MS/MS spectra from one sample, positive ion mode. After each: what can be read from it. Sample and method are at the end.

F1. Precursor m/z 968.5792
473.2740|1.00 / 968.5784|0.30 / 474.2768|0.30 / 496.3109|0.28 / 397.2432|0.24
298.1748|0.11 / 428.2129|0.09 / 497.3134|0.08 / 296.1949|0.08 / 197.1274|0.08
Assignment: [M+H]+ of C49H77N9O11; a weak lead is CC(C)CC(NC(=O)C(Cc1ccccc1)NC(=O)C1CCCN1C(=O)C1CCCN1C(=O)C(NC(=O)C(NC(=O)C(NC(=O)C1CCCN1C(=O)C(N)C(C)O)C(C)C)C(C)C)C(C)C)C(=O)O or something close to it. Likely class: Polypeptides. RT 294 s.
Candidates for C49H77N9O11 [M+H]+, with the chance of each: CC(C)CC(NC(=O)C(Cc1ccccc1)NC(=O)C1CCCN1C(=O)C1CCCN1C(=O)C(NC(=O)C(NC(=O)C(NC(=O)C1CCCN1C(=O)C(N)C(C)O)C(C)C)C(C)C)C(C)C)C(=O)O 0.38 | none of these 0.62

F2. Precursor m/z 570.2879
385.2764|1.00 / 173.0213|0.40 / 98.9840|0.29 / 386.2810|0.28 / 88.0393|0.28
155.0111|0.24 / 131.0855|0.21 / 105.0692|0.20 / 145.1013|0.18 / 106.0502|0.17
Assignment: Probably LPS 22:6, C28H44NO9P, as [M+H]+. RT 401 s.
Peaks: 385.2764 C25H37O3+ | 145.1013 C11H13+ | 131.0855 C10H11+ | 106.0502 C3H8NO3+ | 105.0692 C8H9+ | 98.9840 H4O4P+ | 88.0393 C3H6NO2+

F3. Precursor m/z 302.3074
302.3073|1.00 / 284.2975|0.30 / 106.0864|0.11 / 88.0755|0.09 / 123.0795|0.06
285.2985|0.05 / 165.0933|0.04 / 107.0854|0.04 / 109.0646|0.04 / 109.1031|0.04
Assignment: Best ion formula, uncertain: C18H40NO2+. RT 388 s.
Peaks: 302.3073 precursor | 284.2975 C18H38NO+ loss of H2O | 107.0854 C8H11+

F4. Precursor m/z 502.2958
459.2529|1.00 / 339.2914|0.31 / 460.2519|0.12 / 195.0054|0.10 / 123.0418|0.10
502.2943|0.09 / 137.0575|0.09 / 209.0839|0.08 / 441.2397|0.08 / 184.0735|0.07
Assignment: Ion formula C23H46NNaO7P+; adduct and structure open. Some main peaks are unassigned, so the spectrum may be mixed. RT 427 s.

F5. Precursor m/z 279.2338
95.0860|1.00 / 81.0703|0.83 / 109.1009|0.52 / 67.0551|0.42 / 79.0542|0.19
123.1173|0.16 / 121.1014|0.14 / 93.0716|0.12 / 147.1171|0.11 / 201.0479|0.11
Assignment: Probably FA 18:3, C18H30O2, as [M+H]+. RT 412 s.
Peaks: 147.1171 C11H15+ | 123.1173 C9H15+ | 121.1014 C9H13+ | 109.1009 C8H13+ | 95.0860 C7H11+ | 81.0703 C6H9+ | 79.0542 C6H7+ | 67.0551 C5H7+

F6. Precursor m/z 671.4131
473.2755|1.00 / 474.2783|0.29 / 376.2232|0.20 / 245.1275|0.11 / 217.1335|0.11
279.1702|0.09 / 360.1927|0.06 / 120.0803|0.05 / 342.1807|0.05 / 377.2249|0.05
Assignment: [M+H]+ of C35H54N6O7; a weak lead is CC(C)CC(NC(=O)C(Cc1ccccc1)NC(=O)C1CCCN1C(=O)C1CCCN1C(=O)C(NC(=O)C(N)C(C)C)C(C)C)C(=O)O or something close to it. Likely class: Polypeptides. RT 275 s.
Peaks: 279.1702 C15H23N2O3+ | 245.1275 C14H17N2O2+ | 217.1335 C13H17N2O+ | 120.0803 C8H10N+
Candidates for C35H54N6O7 [M+H]+, with the chance of each: CC(C)CC(NC(=O)C(Cc1ccccc1)NC(=O)C1CCCN1C(=O)C1CCCN1C(=O)C(NC(=O)C(N)C(C)C)C(C)C)C(=O)O 0.58 | CCC(C)C(NC(=O)C(Cc1ccccc1)NC(=O)C1CCCN1C(=O)C1CCCN1C(=O)C(NC(=O)C(N)C(C)C)C(C)C)C(=O)O (in silico) 0.05 | none of these 0.37

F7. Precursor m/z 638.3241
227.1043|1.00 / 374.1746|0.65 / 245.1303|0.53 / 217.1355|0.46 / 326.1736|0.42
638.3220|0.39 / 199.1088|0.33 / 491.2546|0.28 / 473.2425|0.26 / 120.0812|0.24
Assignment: Best ion formula, uncertain: C33H44N5O8+. This scan alone may not settle the call. RT 262 s.
Peaks: 638.3220 precursor | 217.1355 C13H17N2O+ | 199.1088 C9H15N2O3+ | 120.0812 C8H10N+
Candidates for C33H43N5O8 [M+H]+, with the chance of each: CC(C)C(NC(=O)C(CCC(=O)O)NC(=O)C1CCCN1C(=O)C(N)Cc1ccccc1)C(=O)NC(Cc1ccccc1)C(=O)O (in silico) 0.10 | none of these 0.90

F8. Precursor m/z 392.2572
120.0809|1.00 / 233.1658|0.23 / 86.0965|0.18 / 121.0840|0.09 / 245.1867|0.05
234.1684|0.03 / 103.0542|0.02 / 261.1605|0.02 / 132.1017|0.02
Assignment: [M+H]+ of C21H33N3O4; a weak lead is Phe-Ile-Leu, CCC(C)C(NC(=O)C(N)Cc1ccccc1)C(=O)NC(CC(C)C)C(=O)O or something close to it. RT 259 s.
Peaks: 233.1658 C14H21N2O+ | 120.0809 C8H10N+ | 86.0965 C5H12N+

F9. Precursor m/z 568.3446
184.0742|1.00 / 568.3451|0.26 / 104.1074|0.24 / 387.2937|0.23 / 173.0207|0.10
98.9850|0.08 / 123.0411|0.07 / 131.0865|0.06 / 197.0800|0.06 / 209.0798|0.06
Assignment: A weak lead: LPC 22:6, C30H50NO7P, [M+H]+. RT 411 s.
Peaks: 568.3451 precursor | 209.0798 C11H13O4+ | 197.0800 C10H13O4+ | 173.0207 C3H10O6P+ | 131.0865 C10H11+ | 104.1074 C5H14NO+ | 98.9850 H4O4P+

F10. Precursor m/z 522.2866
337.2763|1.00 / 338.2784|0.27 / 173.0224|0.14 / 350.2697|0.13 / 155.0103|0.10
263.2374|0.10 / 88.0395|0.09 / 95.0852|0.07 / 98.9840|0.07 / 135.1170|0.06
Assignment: Probably LPS 18:2, C24H44NO9P, as [M+H]+. RT 399 s.
Peaks: 350.2697 C21H36NO3+ | 337.2763 C21H37O3+ | 263.2374 C18H31O+ | 155.0103 C3H8O5P+ | 135.1170 C10H15+ | 98.9840 H4O4P+ | 95.0852 C7H11+ | 88.0395 C3H6NO2+

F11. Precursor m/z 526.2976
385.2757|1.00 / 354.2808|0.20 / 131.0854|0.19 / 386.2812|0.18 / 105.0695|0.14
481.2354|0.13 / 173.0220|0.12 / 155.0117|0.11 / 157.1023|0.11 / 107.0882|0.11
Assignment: Probably LPE 22:6, C27H44NO7P, as [M+H]+. RT 406 s.
Peaks: 481.2354 C25H38O7P+ loss of C2H7N | 385.2757 C25H37O3+ | 354.2808 C24H36NO+ | 157.1023 C12H13+ | 131.0854 C10H11+ | 105.0695 C8H9+

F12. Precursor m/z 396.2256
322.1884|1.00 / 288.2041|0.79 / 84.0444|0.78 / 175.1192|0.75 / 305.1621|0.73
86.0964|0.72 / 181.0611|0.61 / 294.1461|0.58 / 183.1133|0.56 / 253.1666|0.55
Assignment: Best ion formula, uncertain: C18H35KN3O4+. This ion alone may not settle the call. RT 244 s.
Peaks: 322.1884 C15H29KN3O2+ loss of C3H6O2 | 305.1621 C15H26KN2O2+ loss of C3H9NO2 | 294.1461 C14H25KNO3+ | 86.0964 C5H12N+ | 84.0444 C4H6NO+

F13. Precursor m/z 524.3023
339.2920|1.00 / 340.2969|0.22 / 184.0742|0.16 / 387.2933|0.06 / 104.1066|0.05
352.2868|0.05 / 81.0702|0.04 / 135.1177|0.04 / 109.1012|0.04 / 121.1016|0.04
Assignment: A weak lead: LPS 18:1, C24H46NO9P, [M+H]+. RT 414 s.
Peaks: 352.2868 C21H38NO3+ | 339.2920 C21H39O3+ | 135.1177 C10H15+ | 109.1012 C8H13+ | 104.1066 C5H14NO+ | 81.0702 C6H9+

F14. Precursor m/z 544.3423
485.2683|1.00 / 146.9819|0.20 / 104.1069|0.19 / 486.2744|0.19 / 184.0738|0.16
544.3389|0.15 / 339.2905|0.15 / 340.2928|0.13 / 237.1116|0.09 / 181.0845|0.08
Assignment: A weak lead: LPC 18:1, C26H52NO7P, [M+Na]+. RT 432 s.
Peaks: 544.3389 precursor | 485.2683 C23H43NaO7P+ loss of C3H9N | 339.2905 C21H39O3+ | 104.1069 C5H14NO+

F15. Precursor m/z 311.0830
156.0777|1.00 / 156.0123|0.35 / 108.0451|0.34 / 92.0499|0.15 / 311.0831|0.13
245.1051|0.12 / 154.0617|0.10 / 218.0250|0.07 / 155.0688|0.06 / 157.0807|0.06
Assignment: [M+H]+ of C12H14N4O4S; a weak lead is Sulfadimethoxine, COc1cc(NS(=O)(=O)c2ccc(N)cc2)nc(OC)n1 or something close to it. This scan alone may not settle the call. RT 264 s.
Peaks: 311.0831 precursor | 245.1051 C12H13N4O2+ loss of H2O2S | 156.0123 C6H6NO2S+ | 155.0688 C8H11O3+ | 154.0617 C6H8N3O2+ | 108.0451 C6H6NO+ | 92.0499 C6H6N+
Candidates for C12H14N4O4S [M+H]+, with the chance of each: Sulfadimethoxine, COc1cc(NS(=O)(=O)c2ccc(N)cc2)nc(OC)n1 0.43 | Sulfadoxine, COc1ncnc(NS(=O)(=O)c2ccc(N)cc2)c1OC 0.04 | sulphamoprine, COc1cc(OC)nc(NS(=O)(=O)c2ccc(N)cc2)n1 0.04 | none of these 0.49

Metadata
Source given for the study: food metagenome
MS platform: maXis
Study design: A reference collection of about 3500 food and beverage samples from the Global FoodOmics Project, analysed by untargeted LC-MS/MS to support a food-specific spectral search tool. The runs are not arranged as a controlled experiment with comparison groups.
Material: food and beverage
Method: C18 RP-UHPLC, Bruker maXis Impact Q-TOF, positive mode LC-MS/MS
Extract: ethanol
Data set: Global Foodomics dataset 3500
Keywords: food
Repository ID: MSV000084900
